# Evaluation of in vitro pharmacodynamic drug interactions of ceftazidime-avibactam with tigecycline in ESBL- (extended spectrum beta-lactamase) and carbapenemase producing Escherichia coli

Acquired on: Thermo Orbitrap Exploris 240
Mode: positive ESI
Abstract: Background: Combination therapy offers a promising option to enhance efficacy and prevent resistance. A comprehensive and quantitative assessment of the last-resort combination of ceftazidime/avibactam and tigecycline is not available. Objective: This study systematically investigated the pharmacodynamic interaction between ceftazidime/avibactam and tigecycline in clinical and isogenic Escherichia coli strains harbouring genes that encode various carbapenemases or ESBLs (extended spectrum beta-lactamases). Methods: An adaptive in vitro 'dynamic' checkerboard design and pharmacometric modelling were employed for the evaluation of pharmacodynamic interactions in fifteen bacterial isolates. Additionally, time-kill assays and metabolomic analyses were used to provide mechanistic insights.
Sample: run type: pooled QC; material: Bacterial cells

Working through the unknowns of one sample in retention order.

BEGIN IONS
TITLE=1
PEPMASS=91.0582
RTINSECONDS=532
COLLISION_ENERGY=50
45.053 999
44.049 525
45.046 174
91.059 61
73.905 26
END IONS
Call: Ion formula C3H8NO2+; adduct and structure open. The selected precursor is its M+1 isotope peak.

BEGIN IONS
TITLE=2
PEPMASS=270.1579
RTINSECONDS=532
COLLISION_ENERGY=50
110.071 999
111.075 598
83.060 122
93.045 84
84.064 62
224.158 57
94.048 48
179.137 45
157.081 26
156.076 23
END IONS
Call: Low-mass fragments fit 110.071 C5H8N3+, 93.045 C5H5N2+, 83.060 C4H7N2+. No confident formula. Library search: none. The spectrum may be mixed.

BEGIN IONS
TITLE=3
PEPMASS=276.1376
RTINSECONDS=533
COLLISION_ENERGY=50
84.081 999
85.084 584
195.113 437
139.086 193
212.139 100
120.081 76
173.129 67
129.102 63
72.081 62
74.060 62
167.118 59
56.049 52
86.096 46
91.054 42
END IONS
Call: Low-mass fragments fit 173.129 C8H17N2O2+, 167.118 C9H15N2O+, 139.086 C7H11N2O+, 129.102 C6H13N2O+, 120.081 C8H10N+, 84.081 C5H10N+, 74.060 C3H8NO+, 72.081 C4H10N+, 56.049 C3H6N+. No confident formula. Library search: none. The spectrum may be mixed.

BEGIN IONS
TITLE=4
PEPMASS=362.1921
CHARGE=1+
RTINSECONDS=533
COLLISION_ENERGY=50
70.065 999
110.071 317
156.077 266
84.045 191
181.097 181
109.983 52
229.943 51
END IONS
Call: C15H28N3O7+; most likely C15H27N3O7 as [M+H]+. No structure assigned. A better scan would help confirm this. Estimated probability 0.93.
Chance of each structure for C15H27N3O7 [M+H]+: Thr-Glu-Ile, CCC(C)C(NC(=O)C(CCC(=O)O)NC(=O)C(N)C(C)O)C(=O)O (15%); Thr-Ile-Glu, CCC(C)C(NC(=O)C(N)C(C)O)C(=O)NC(CCC(=O)O)C(=O)O (3%); none of these (82%)
Assigned peaks: 181.097: C9H13N2O2+ (loss of C6H15NO5); 156.077: C6H10N3O2+; 110.071: C5H8N3+; 84.045: C4H6NO+; 70.065: C4H8N+

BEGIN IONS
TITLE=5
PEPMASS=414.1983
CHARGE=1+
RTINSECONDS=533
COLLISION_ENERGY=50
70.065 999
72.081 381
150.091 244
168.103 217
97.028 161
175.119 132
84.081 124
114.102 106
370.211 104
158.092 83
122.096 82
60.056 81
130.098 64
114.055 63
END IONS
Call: C17H28N5O7+; most likely C17H27N5O7 as [M+H]+. No structure assigned. Likely class: Polypeptides. A better scan would help confirm this. Estimated probability 0.92.
Chance of each structure for C17H27N5O7 [M+H]+: CC(NC(=O)C1CCCN1C(=O)CNC(=O)C1CC(O)CN1)C(=O)NCC(=O)O (in silico) (15%); none of these (85%)
Assigned peaks: 175.119: C6H15N4O2+; 168.103: C9H14NO2+; 158.092: C6H12N3O2+; 150.091: C9H12NO+; 130.098: C5H12N3O+; 122.096: C8H12N+; 114.102: C5H12N3+; 114.055: C5H8NO2+; 97.028: C5H5O2+; 84.081: C5H10N+; 72.081: C4H10N+; 70.065: C4H8N+

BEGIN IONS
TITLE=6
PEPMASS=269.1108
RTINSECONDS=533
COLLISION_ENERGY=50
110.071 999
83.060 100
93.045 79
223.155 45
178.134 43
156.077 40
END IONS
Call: Ion formula C10H18N2NaO5+; adduct and structure open. Another ion of the same compound would help confirm this. The spectrum may be mixed.

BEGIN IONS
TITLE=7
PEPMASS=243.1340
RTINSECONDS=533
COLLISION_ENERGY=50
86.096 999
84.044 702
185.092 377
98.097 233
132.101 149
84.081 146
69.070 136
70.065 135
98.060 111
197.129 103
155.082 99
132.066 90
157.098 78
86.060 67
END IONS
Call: Mass differences fit CH2O2 to 197.129. Low-mass fragments fit 155.082 C7H11N2O2+, 132.101 C6H14NO2+, 132.066 C5H10NO3+, 98.097 C6H12N+, 98.060 C5H8NO+, 86.096 C5H12N+, 86.060 C4H8NO+, 84.081 C5H10N+, 84.044 C4H6NO+, 70.065 C4H8N+, 69.070 C5H9+. No confident formula. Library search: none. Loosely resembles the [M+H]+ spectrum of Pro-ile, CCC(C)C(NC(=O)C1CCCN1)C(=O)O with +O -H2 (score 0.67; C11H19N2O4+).

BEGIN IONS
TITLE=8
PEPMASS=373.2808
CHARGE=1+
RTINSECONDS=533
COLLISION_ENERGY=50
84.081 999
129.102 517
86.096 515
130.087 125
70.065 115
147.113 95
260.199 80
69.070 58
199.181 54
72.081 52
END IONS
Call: Tentatively Leu-Lys-Leu, CC(C)CC(N)C(=O)NC(CCCCN)C(=O)NC(CC(C)C)C(=O)O or a related isomer (C18H36N4O4, [M+H]+). Likely class: Polypeptides. Estimated probability 0.52.
Assigned peaks: 199.181: C11H23N2O+ (loss of C7H14N2O3); 147.113: C6H15N2O2+; 130.087: C6H12NO2+; 129.102: C6H13N2O+; 86.096: C5H12N+; 84.081: C5H10N+; 72.081: C4H10N+; 70.065: C4H8N+; 69.070: C5H9+

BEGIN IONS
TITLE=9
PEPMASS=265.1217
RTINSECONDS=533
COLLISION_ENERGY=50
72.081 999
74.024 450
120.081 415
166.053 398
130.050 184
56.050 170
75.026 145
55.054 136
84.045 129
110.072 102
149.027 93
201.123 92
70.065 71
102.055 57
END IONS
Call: Tentatively CC(C)C(N)C(=O)NC(CC[S+](C)[O-])C(=O)O or a related isomer (C10H20N2O4S, [M+H]+). Likely class: Carboxylic acids and derivatives. Estimated probability 0.65.
Chance of each structure for C10H20N2O4S [M+H]+: CC(C)C(N)C(=O)NC(CC[S+](C)[O-])C(=O)O (65%); none of these (35%)
Assigned peaks: 201.123: C9H17N2O3+ (loss of CH4OS); 166.053: C5H12NO3S+ (loss of C5H9NO); 149.027: C5H9O3S+ (loss of C5H12N2O); 130.050: C5H8NO3+ (loss of C5H13NOS); 120.081: C8H10N+ (loss of C2H11NO4S); 102.055: C4H8NO2+ (loss of C6H13NO2S); 84.045: C4H6NO+ (loss of C6H15NO3S); 74.024: C2H4NO2+ (loss of C8H17NO2S); 72.081: C4H10N+ (loss of C6H11NO4S); 70.065: C4H8N+ (loss of C6H13NO4S); 56.050: C3H6N+; 55.054: C4H7+

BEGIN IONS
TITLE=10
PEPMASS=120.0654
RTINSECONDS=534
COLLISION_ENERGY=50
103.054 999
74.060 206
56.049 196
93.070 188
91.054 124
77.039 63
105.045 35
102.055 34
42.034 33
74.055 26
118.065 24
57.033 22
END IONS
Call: Ion formula C4H10NO3+; adduct and structure open. The spectrum may be mixed.

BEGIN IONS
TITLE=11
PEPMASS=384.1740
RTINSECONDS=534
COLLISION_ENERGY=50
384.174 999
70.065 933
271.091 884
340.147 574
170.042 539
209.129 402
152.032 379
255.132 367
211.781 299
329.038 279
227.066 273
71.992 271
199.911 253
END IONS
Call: Tentatively Thr-Ile-Glu, CCC(C)C(NC(=O)C(N)C(C)O)C(=O)NC(CCC(=O)O)C(=O)O or a related isomer (C15H27N3O7, [M+Na]+). Estimated probability 0.50.
Assigned peaks: 384.174: C15H27N3NaO7+ (precursor); 340.147: C13H23N3NaO6+ (loss of C2H4O); 255.132: C10H20N2NaO4+ (loss of C5H7NO3); 227.066: C9H11N2O5+ (loss of C6H16NNaO2); 209.129: C11H17N2O2+ (loss of C4H10NNaO5); 170.042: C5H9NNaO4+; 152.032: C5H7NNaO3+; 70.065: C4H8N+

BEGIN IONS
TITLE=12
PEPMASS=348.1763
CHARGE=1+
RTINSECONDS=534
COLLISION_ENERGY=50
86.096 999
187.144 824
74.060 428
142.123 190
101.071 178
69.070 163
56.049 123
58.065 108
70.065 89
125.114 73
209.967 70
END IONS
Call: Tentatively Thr-Ile-Asp, CCC(C)C(NC(=O)C(N)C(C)O)C(=O)NC(CC(=O)O)C(=O)O or a related isomer (C14H25N3O7, [M+H]+). Estimated probability 0.59.
Chance of each structure for C14H25N3O7 [M+H]+: Thr-Ile-Asp, CCC(C)C(NC(=O)C(N)C(C)O)C(=O)NC(CC(=O)O)C(=O)O (59%); Thr-Leu-Asp, CC(C)CC(NC(=O)C(N)C(C)O)C(=O)NC(CC(=O)O)C(=O)O (3%); none of these (38%)
Assigned peaks: 187.144: C9H19N2O2+ (loss of C5H7NO5); 142.123: C8H16NO+; 101.071: C4H9N2O+; 86.096: C5H12N+; 74.060: C3H8NO+; 70.065: C4H8N+; 69.070: C5H9+; 58.065: C3H8N+; 56.049: C3H6N+

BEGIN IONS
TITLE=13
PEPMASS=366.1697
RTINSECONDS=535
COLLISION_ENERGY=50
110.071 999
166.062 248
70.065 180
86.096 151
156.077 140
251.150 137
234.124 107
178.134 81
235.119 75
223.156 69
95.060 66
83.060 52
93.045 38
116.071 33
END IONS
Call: C14H28N3O6S+; most likely C14H27N3O6S as [M+H]+. No structure assigned. A better scan would help confirm this. Estimated probability 0.90. The spectrum may be mixed.
Chance of each structure for C14H27N3O6S [M+H]+: CC(C)C(NC(=O)C(N)C(C)O)C(=O)NC(CCS(C)=O)C(=O)O (in silico) (14%); none of these (86%)
Assigned peaks: 234.124: C12H16N3O2+ (loss of C2H12O4S); 178.134: C10H16N3+ (loss of C4H12O6S); 166.062: C7H8N3O2+; 156.077: C6H10N3O2+; 110.071: C5H8N3+; 95.060: C5H7N2+; 86.096: C5H12N+; 83.060: C4H7N2+; 70.065: C4H8N+

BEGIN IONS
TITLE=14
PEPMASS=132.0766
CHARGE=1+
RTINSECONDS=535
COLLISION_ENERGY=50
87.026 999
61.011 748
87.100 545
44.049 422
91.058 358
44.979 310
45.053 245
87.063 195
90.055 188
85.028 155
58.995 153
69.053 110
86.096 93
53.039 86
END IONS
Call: Ion formula C4H10N3O2+; adduct and structure open. A better scan would help confirm this. Much of the strong signal is not assigned to this ion. The spectrum may be mixed.

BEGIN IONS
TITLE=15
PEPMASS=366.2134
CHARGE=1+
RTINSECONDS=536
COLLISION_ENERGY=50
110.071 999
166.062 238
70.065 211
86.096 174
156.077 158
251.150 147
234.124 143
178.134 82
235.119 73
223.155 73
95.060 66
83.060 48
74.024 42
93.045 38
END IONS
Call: Tentatively CCC(C)C(NC(=O)C(Cc1cnc[nH]1)NC(=O)C1CCCN1)C(=O)O or a related isomer (C17H27N5O4, [M+H]+). Estimated probability 0.51.
Chance of each structure for C17H27N5O4 [M+H]+: CC(C)CC(NC(=O)C(Cc1cnc[nH]1)NC(=O)C1CCCN1)C(=O)O (29%); CCC(C)C(NC(=O)C(Cc1cnc[nH]1)NC(=O)C1CCCN1)C(=O)O (14%); none of these (57%)
Assigned peaks: 251.150: C12H19N4O2+ (loss of C5H9NO2); 235.119: C11H15N4O2+ (loss of C6H13NO2); 234.124: C12H16N3O2+ (loss of C5H12N2O2); 223.155: C11H19N4O+ (loss of C6H9NO3); 178.134: C10H16N3+ (loss of C7H12N2O4); 166.062: C7H8N3O2+; 156.077: C6H10N3O2+; 110.071: C5H8N3+; 95.060: C5H7N2+; 86.096: C5H12N+; 83.060: C4H7N2+; 74.024: C2H4NO2+; 70.065: C4H8N+
